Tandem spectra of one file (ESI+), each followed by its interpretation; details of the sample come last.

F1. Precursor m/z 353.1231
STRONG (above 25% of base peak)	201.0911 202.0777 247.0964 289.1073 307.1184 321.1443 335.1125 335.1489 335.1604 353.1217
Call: C17H21O8+; most likely C17H20O8 as [M+H]+. No structure assigned. Estimated probability 0.89. Observed at 3.8 min.
Assigned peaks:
- 353.1217: C17H21O8+ precursor
- 335.1125: C17H19O7+ (H2O lost)
- 307.1184: C16H19O6+ (CH2O2 lost)
- 289.1073: C16H17O5+ (CH2O2 + H2O lost)
- 247.0964: C14H15O4+
- 201.0911: C13H13O2+

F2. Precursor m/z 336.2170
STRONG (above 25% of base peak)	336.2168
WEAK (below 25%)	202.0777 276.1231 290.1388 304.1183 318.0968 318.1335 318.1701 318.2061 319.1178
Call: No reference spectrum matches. No formula scored well. Mass differences fit H2O to 318.2061. Observed at 3.9 min.

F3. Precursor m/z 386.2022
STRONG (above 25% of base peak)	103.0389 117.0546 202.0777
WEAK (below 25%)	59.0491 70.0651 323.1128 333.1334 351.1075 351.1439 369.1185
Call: Ion formula probably C15H32NO10+. Estimated probability 0.73. Observed at 3.9 min.
Assigned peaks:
- 117.0546: C5H9O3+
- 103.0389: C4H7O3+
- 70.0651: C4H8N+
- 59.0491: C3H7O+

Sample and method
MS platform: Orbitrap Exploris 120
Study design: Interlaboratory LC-MS comparison of marine dissolved organic matter and algal extracts. Samples include an algal extract, a marine DOM sample, and mixtures of the two at different ratios, measured in triplicate with blanks and QC.
Preparation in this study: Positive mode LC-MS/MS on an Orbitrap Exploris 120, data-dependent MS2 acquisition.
Run details: material: marine dissolved organic matter; method: positive mode, MS2, Orbitrap Exploris 120
Study: DOM Interlab LCMS Study - Lab 19
Tags: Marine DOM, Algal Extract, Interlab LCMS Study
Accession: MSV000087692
